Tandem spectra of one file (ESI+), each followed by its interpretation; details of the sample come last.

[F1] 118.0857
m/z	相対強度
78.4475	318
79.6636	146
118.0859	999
Tentative composition C5H12NO2+. This scan alone may not settle the call. tR 1.5 min.

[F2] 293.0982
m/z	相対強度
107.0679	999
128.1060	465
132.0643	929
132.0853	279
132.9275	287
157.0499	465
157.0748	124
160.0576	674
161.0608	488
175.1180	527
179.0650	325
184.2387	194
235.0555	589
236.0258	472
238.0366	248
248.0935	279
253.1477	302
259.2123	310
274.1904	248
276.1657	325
Tentative composition C10H17N2O8+. tR 1.5 min.

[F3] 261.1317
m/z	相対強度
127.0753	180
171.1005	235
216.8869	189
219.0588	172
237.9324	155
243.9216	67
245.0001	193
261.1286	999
Tentative composition C10H22NaO6+. Another ion of the same compound would help confirm this. tR 1.9 min.

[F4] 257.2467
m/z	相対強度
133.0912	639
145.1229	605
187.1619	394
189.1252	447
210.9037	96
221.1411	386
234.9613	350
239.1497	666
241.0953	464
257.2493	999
Tentative composition C16H33O2+. This scan alone may not settle the call. Some main peaks are unassigned, so the spectrum may be mixed. tR 1.7 min.

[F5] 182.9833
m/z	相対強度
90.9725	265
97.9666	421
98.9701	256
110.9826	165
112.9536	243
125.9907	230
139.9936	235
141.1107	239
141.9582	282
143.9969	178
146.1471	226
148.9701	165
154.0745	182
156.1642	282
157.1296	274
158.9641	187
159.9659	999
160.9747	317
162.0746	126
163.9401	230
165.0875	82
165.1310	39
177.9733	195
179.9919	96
Likely inorganic or metal-containing ion. This scan alone may not settle the call. Estimated probability 0.76. tR 1.0 min.

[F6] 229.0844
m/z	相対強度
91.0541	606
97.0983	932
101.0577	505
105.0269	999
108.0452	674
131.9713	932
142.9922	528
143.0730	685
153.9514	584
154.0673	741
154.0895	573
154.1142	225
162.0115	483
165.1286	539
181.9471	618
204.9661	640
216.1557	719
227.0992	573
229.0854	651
Tentative composition C14H13O3+. This scan alone may not settle the call. Some main peaks are unassigned, so the spectrum may be mixed. tR 1.0 min.

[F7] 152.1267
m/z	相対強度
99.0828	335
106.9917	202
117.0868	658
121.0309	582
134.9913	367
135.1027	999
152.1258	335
Tentative composition C6H18NO3+. This scan alone may not settle the call. tR 1.5 min.

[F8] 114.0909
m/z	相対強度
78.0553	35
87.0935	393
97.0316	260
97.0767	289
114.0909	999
Tentative composition C6H12NO+. tR 1.1 min.

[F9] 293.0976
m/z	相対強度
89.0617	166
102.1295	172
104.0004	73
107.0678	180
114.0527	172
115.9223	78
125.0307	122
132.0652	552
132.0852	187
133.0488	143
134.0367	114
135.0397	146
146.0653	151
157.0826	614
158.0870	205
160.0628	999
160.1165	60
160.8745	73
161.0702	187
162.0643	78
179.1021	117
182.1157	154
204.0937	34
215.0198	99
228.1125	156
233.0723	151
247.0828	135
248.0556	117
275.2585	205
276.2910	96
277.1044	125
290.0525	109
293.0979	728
Tentatively EDTA, O=C(O)CN(CCN(CC(=O)O)CC(=O)O)CC(=O)O (C10H16N2O8, [M+H]+). tR 1.0 min.

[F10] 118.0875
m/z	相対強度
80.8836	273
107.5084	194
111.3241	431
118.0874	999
Tentative composition C5H12NO2+. This scan alone may not settle the call. tR 1.4 min.

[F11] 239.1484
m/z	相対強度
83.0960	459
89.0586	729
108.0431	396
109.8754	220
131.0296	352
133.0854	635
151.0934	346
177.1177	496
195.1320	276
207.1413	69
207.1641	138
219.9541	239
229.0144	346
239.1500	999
Tentatively pentaethylene glycol, OCCOCCOCCOCCOCCO (C10H22O6, [M+H]+). tR 2.0 min.

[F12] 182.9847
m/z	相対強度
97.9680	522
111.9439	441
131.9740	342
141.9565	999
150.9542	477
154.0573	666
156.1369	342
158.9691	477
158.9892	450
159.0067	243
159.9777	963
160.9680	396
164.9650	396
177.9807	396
Likely inorganic or metal-containing ion. This scan alone may not settle the call. Estimated probability 0.78. tR 1.5 min.

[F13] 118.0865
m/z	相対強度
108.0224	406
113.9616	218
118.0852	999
Composition C5H12NO2+; not identified further. This scan alone may not settle the call. tR 1.8 min.

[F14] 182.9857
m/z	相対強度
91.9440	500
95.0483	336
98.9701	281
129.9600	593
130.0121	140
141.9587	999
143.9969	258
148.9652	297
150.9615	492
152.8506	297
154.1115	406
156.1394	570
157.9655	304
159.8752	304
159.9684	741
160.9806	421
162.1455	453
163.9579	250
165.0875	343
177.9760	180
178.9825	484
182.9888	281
Likely inorganic or metal-containing ion. This scan alone may not settle the call. Estimated probability 0.78. tR 0.9 min.

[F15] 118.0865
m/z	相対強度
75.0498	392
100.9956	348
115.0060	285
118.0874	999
Tentative composition C5H12NO2+. tR 1.2 min.

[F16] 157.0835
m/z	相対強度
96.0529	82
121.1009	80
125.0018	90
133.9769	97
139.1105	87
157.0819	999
Tentative composition C6H14NaO3+. Another ion of the same compound would help confirm this. tR 1.4 min.

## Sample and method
Source given for the study: Homo sapiens
Instrument: maXis
Material: personal beauty product
Method: UPLC-Q-TOF maXis positive mode
Title: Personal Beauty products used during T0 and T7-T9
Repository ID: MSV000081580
